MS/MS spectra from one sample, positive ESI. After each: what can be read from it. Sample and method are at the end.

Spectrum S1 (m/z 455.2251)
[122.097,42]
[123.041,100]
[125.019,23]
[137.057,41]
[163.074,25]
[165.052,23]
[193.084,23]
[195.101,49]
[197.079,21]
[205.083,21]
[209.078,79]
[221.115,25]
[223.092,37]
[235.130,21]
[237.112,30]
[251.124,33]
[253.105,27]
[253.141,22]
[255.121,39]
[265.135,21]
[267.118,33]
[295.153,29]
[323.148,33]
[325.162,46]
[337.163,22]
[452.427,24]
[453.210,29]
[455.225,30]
Likely formula C21H36O9 ([M+Na]+, ion C21H36NaO9+). This scan alone may not settle the call. Retention 8.0 min.
Peak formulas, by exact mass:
- 163.074 C10H11O2+
- 165.052 C7H10NaO3+
- 193.084 C11H13O3+
- 195.101 C11H15O3+
- 197.079 C10H13O4+
- 205.083 C10H14NaO3+
- 221.115 C11H18NaO3+
- 235.130 C12H20NaO3+
- 237.112 C13H17O4+
- 251.124 C12H20NaO4+
- 253.105 C11H18NaO5+
- 253.141 C12H22NaO4+
- 267.118 C12H20NaO5+
- 295.153 C16H23O5+
- 325.162 C15H26NaO6+
- 337.163 C18H25O6+
- 455.225 precursor

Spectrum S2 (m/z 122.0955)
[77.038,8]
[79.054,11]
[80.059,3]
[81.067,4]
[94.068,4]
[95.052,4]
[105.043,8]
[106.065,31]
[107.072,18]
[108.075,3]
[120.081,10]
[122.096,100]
Likely formula C8H11N ([M+H]+, ion C8H12N+). Retention 7.7 min.
Possible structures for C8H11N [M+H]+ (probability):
- 2,4,6-Trimethylpyridine, Cc1cc(C)nc(C)c1: 0.21
- 3,5-Xylidine, Cc1cc(C)cc(N)c1: 0.04
- 2,3-Xylidine, Cc1cccc(N)c1C: 0.03
- 2,4-Dimethylaniline, Cc1ccc(N)c(C)c1: 0.03
- something else: 0.69
Peak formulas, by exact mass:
- 77.038 C6H5+ (C2H7N lost)
- 79.054 C6H7+ (C2H5N lost)
- 106.065 C7H8N+ (CH4 lost)
- 107.072 C7H9N+•
- 122.096 precursor

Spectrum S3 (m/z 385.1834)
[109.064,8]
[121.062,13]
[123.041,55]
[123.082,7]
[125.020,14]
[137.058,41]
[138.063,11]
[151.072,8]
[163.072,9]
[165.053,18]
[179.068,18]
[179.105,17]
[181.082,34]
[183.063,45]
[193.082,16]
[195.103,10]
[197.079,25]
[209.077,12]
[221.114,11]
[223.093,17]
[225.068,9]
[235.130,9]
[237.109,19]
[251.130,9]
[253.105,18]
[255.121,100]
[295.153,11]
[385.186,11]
Ion formula probably C17H30NaO8+. Retention 7.6 min.
Peak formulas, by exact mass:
- 109.064 C7H9O+
- 121.062 C6H10NaO+
- 125.020 C4H6NaO3+
- 151.072 C7H12NaO2+
- 163.072 C8H12NaO2+
- 181.082 C8H14NaO3+
- 197.079 C10H13O4+
- 221.114 C11H18NaO3+
- 223.093 C10H16NaO4+
- 235.130 C12H20NaO3+
- 237.109 C11H18NaO4+
- 255.121 C13H19O5+
- 295.153 C16H23O5+ (CH7NaO3 lost)
- 385.186 precursor

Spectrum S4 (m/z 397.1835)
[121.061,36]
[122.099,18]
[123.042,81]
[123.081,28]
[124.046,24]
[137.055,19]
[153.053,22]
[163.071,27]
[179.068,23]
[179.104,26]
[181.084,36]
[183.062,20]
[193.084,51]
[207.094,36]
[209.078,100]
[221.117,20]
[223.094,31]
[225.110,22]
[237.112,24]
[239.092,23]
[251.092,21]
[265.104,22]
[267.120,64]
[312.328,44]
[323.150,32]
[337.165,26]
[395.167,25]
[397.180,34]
Ion formula probably C18H30NaO8+. This scan alone may not settle the call. Retention 7.6 min.
Peak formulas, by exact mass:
- 153.053 C8H9O3+
- 179.104 C9H16NaO2+
- 181.084 C8H14NaO3+
- 183.062 C7H12NaO4+
- 193.084 C9H14NaO3+
- 221.117 C13H17O3+
- 223.094 C10H16NaO4+
- 237.112 C13H17O4+
- 265.104 C12H18NaO5+
- 267.120 C12H20NaO5+
- 397.180 precursor

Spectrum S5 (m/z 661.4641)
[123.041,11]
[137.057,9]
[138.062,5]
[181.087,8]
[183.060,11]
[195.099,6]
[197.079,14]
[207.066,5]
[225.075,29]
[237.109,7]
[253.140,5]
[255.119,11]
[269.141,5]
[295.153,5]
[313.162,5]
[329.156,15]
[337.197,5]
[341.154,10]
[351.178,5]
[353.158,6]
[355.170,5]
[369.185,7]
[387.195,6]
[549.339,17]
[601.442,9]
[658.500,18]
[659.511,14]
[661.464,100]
Losses from the precursor: C2H4O2 to 601.442. Retention 7.8 min.

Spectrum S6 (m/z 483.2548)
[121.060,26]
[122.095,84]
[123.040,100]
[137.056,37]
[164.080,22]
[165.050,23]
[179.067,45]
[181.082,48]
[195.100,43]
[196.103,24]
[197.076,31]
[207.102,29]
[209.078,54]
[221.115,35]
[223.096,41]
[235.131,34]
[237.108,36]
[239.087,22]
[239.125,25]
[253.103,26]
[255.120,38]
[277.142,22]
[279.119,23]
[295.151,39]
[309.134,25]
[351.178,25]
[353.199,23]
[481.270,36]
Ion formula probably C23H40NaO9+. This scan alone may not settle the call. Retention 7.9 min.
Peak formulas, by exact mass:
- 179.067 C8H12NaO3+
- 181.082 C8H14NaO3+
- 195.100 C11H15O3+
- 207.102 C12H15O3+
- 223.096 C12H15O4+
- 235.131 C14H19O3+
- 239.087 C10H16NaO5+
- 239.125 C11H20NaO4+
- 253.103 C11H18NaO5+
- 255.120 C11H20NaO5+
- 279.119 C13H20NaO5+
- 295.151 C14H24NaO5+
- 351.178 C17H28NaO6+

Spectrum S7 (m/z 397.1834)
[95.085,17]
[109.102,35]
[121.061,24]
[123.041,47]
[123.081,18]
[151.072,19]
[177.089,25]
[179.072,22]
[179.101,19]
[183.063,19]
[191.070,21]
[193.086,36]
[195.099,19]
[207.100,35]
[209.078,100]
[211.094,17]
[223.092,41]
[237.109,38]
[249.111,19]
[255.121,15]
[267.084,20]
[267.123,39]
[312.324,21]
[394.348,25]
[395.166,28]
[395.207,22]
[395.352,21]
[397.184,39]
Ion formula probably C18H30NaO8+. Retention 7.6 min.
Peak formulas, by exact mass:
- 95.085 C7H11+
- 151.072 C7H12NaO2+
- 177.089 C9H14NaO2+
- 191.070 C11H11O3+
- 193.086 C11H13O3+
- 195.099 C9H16NaO3+
- 211.094 C9H16NaO4+
- 237.109 C11H18NaO4+
- 267.084 C11H16NaO6+
- 267.123 C14H19O5+
- 397.184 precursor

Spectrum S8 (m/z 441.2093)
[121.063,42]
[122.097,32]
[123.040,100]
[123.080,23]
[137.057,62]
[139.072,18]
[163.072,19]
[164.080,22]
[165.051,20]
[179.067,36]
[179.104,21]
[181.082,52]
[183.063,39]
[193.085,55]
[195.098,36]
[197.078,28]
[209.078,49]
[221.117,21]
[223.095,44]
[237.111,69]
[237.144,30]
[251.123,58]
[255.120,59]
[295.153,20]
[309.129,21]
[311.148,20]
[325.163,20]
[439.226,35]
Likely formula C20H34O9 ([M+Na]+, ion C20H34NaO9+). This scan alone may not settle the call. Retention 7.9 min.
Peak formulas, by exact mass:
- 121.063 C6H10NaO+
- 139.072 C6H12NaO2+
- 163.072 C8H12NaO2+
- 165.051 C7H10NaO3+
- 179.067 C8H12NaO3+
- 179.104 C9H16NaO2+
- 183.063 C7H12NaO4+
- 193.085 C11H13O3+
- 195.098 C9H16NaO3+
- 197.078 C8H14NaO4+
- 221.117 C13H17O3+
- 223.095 C12H15O4+
- 237.111 C13H17O4+
- 237.144 C12H22NaO3+
- 251.123 C12H20NaO4+
- 255.120 C11H20NaO5+
- 295.153 C16H23O5+
- 309.129 C14H22NaO6+
- 311.148 C16H23O6+

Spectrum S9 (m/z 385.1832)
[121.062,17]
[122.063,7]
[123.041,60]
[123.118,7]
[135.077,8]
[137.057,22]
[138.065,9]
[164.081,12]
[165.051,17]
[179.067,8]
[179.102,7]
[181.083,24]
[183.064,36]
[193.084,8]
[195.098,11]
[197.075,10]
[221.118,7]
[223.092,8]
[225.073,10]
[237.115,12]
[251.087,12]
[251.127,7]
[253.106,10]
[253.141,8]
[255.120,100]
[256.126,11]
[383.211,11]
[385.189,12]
Ion formula probably C17H30NaO8+. Retention 7.6 min.
Peak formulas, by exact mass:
- 121.062 C6H10NaO+
- 135.077 C7H12NaO+
- 165.051 C7H10NaO3+
- 179.067 C8H12NaO3+
- 181.083 C8H14NaO3+
- 183.064 C9H11O4+
- 193.084 C11H13O3+
- 195.098 C9H16NaO3+
- 225.073 C9H14NaO5+
- 251.087 C11H16NaO5+
- 251.127 C14H19O4+
- 253.141 C14H21O4+
- 255.120 C11H20NaO5+

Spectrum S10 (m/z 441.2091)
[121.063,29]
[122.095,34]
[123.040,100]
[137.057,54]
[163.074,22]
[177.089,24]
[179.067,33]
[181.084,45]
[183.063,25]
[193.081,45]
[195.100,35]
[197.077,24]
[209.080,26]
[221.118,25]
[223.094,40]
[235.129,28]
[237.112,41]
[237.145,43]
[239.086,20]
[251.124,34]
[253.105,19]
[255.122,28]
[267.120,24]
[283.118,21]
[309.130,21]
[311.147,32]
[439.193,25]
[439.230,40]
Likely formula C20H34O9 ([M+Na]+, ion C20H34NaO9+). This scan alone may not settle the call. Retention 7.9 min.
Peak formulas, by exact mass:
- 179.067 C8H12NaO3+
- 181.084 C8H14NaO3+
- 183.063 C7H12NaO4+
- 195.100 C11H15O3+
- 197.077 C8H14NaO4+
- 223.094 C10H16NaO4+
- 235.129 C12H20NaO3+
- 237.112 C13H17O4+
- 237.145 C12H22NaO3+
- 251.124 C12H20NaO4+
- 253.105 C11H18NaO5+
- 255.122 C13H19O5+
- 267.120 C12H20NaO5+
- 283.118 C14H19O6+
- 309.130 C14H22NaO6+
- 311.147 C16H23O6+

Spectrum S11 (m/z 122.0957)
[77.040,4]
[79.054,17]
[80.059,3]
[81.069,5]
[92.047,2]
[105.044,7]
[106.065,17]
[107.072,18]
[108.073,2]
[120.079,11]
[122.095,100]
Likely formula C8H11N ([M+H]+, ion C8H12N+). Retention 7.7 min.
Possible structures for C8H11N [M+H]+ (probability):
- 2,4,6-Trimethylpyridine, Cc1cc(C)nc(C)c1: 0.21
- 3,5-Xylidine, Cc1cc(C)cc(N)c1: 0.04
- 2,3-Xylidine, Cc1cccc(N)c1C: 0.03
- 2,4-Dimethylaniline, Cc1ccc(N)c(C)c1: 0.03
- something else: 0.69
Peak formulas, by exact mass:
- 79.054 C6H7+ (C2H5N lost)
- 81.069 C6H9+ (C2H3N lost)
- 106.065 C7H8N+ (CH4 lost)
- 107.072 C7H9N+•
- 122.095 precursor

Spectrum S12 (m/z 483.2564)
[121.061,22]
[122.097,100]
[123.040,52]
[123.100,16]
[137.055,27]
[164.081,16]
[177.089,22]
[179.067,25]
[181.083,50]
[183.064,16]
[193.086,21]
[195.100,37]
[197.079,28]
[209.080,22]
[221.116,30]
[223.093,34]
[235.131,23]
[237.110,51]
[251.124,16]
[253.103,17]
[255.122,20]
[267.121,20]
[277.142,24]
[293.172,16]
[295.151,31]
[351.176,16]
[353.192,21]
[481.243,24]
Ion formula probably C23H40NaO9+. This scan alone may not settle the call. Retention 8.0 min.
Peak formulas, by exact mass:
- 177.089 C9H14NaO2+
- 179.067 C8H12NaO3+
- 181.083 C8H14NaO3+
- 183.064 C9H11O4+
- 193.086 C11H13O3+
- 221.116 C13H17O3+
- 223.093 C10H16NaO4+
- 235.131 C14H19O3+
- 237.110 C11H18NaO4+
- 251.124 C12H20NaO4+
- 253.103 C11H18NaO5+
- 255.122 C13H19O5+
- 267.121 C14H19O5+
- 293.172 C15H26NaO4+
- 295.151 C14H24NaO5+
- 351.176 C17H28NaO6+
- 353.192 C17H30NaO6+

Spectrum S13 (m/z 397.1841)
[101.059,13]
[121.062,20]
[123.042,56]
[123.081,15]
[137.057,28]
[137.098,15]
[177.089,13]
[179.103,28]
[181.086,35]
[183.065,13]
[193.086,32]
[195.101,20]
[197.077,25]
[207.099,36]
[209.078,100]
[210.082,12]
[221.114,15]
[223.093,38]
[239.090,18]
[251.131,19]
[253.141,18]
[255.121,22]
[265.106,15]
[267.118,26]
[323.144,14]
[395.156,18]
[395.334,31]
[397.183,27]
Likely formula C18H30O8 ([M+Na]+, ion C18H30NaO8+). This scan alone may not settle the call. Retention 7.6 min.
Peak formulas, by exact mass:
- 101.059 C5H9O2+
- 121.062 C6H10NaO+
- 177.089 C9H14NaO2+
- 179.103 C9H16NaO2+
- 181.086 C10H13O3+
- 183.065 C9H11O4+
- 193.086 C11H13O3+
- 195.101 C11H15O3+
- 197.077 C8H14NaO4+
- 207.099 C10H16NaO3+
- 221.114 C11H18NaO3+
- 223.093 C10H16NaO4+
- 239.090 C12H15O5+
- 253.141 C12H22NaO4+
- 255.121 C13H19O5+
- 323.144 C15H24NaO6+ (C3H6O2 lost)
- 397.183 precursor

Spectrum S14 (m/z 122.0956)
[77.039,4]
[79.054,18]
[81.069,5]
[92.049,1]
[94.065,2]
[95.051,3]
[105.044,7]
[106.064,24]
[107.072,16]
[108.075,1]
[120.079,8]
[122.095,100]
Likely formula C8H11N ([M+H]+, ion C8H12N+). Retention 7.8 min.
Possible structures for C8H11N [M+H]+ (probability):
- 2,4,6-Trimethylpyridine, Cc1cc(C)nc(C)c1: 0.21
- 3,5-Xylidine, Cc1cc(C)cc(N)c1: 0.04
- 2,3-Xylidine, Cc1cccc(N)c1C: 0.03
- 2,4-Dimethylaniline, Cc1ccc(N)c(C)c1: 0.03
- something else: 0.69
Peak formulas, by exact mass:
- 77.039 C6H5+ (C2H7N lost)
- 79.054 C6H7+ (C2H5N lost)
- 81.069 C6H9+ (C2H3N lost)
- 92.049 C6H6N+ (C2H6 lost)
- 94.065 C6H8N+ (C2H4 lost)
- 106.064 C7H8N+ (CH4 lost)
- 107.072 C7H9N+•
- 122.095 precursor

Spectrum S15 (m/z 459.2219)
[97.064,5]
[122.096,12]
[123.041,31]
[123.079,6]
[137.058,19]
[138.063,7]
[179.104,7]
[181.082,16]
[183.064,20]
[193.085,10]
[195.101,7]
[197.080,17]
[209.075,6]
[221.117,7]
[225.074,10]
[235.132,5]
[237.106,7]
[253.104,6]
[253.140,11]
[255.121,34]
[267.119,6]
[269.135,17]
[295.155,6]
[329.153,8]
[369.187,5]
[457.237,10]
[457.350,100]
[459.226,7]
Reads as magnesium adduct ion (MgC16H38N3O8Cl+). Retention 8.0 min.

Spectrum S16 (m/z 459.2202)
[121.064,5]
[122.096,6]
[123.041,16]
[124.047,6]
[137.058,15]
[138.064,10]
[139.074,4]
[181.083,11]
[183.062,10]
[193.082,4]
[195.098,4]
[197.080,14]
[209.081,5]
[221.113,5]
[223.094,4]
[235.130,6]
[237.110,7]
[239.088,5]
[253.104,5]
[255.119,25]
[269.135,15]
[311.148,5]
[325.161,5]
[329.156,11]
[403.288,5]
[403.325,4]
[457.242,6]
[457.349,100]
Reads as magnesium adduct ion (MgC16H38N3O8Cl+). Retention 8.0 min.

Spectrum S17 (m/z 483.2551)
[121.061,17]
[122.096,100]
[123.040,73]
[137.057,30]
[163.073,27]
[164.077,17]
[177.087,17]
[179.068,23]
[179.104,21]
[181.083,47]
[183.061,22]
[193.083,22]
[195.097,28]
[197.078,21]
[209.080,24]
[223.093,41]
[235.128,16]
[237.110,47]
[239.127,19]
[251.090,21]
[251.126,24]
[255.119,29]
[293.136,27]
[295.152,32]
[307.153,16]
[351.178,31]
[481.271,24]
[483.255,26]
Ion formula probably C23H40NaO9+. This scan alone may not settle the call. Retention 8.0 min.
Peak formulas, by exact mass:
- 121.061 C6H10NaO+
- 179.068 C8H12NaO3+
- 179.104 C9H16NaO2+
- 181.083 C8H14NaO3+
- 193.083 C9H14NaO3+
- 197.078 C8H14NaO4+
- 223.093 C10H16NaO4+
- 237.110 C11H18NaO4+
- 239.127 C13H19O4+
- 251.090 C13H15O5+
- 251.126 C14H19O4+
- 255.119 C11H20NaO5+
- 293.136 C14H22NaO5+
- 351.178 C17H28NaO6+
- 483.255 precursor

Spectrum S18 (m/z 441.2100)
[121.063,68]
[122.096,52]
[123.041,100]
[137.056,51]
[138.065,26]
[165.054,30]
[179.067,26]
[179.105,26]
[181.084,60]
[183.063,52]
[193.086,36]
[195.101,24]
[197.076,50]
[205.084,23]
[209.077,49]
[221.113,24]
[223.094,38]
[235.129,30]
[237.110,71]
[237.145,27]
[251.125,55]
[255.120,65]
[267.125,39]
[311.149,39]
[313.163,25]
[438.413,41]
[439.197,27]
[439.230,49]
Likely formula C20H34O9 ([M+Na]+, ion C20H34NaO9+). This scan alone may not settle the call. Retention 7.8 min.
Peak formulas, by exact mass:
- 165.054 C9H9O3+
- 179.067 C8H12NaO3+
- 179.105 C11H15O2+
- 181.084 C8H14NaO3+
- 183.063 C7H12NaO4+
- 195.101 C11H15O3+
- 205.084 C10H14NaO3+
- 223.094 C10H16NaO4+
- 235.129 C12H20NaO3+
- 237.110 C11H18NaO4+
- 237.145 C12H22NaO3+
- 251.125 C12H20NaO4+
- 255.120 C11H20NaO5+
- 311.149 C16H23O6+
- 313.163 C16H25O6+

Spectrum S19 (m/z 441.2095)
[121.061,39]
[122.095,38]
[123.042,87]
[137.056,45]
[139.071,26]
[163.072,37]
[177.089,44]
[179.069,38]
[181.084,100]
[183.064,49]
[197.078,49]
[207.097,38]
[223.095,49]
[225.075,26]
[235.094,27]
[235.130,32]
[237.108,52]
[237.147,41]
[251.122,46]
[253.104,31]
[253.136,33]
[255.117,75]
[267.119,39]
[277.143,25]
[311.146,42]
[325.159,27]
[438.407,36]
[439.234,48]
Likely formula C20H34O9 ([M+Na]+, ion C20H34NaO9+). This scan alone may not settle the call. Retention 7.9 min.
Peak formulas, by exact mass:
- 163.072 C8H12NaO2+
- 177.089 C9H14NaO2+
- 179.069 C10H11O3+
- 181.084 C8H14NaO3+
- 183.064 C9H11O4+
- 197.078 C8H14NaO4+
- 207.097 C10H16NaO3+
- 223.095 C12H15O4+
- 225.075 C11H13O5+
- 235.094 C11H16NaO4+
- 235.130 C12H20NaO3+
- 237.108 C11H18NaO4+
- 237.147 C14H21O3+
- 253.104 C11H18NaO5+
- 267.119 C12H20NaO5+
- 311.146 C14H24NaO6+

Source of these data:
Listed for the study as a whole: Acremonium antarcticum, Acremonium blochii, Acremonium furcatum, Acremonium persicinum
Instrument: impact HD
Preparation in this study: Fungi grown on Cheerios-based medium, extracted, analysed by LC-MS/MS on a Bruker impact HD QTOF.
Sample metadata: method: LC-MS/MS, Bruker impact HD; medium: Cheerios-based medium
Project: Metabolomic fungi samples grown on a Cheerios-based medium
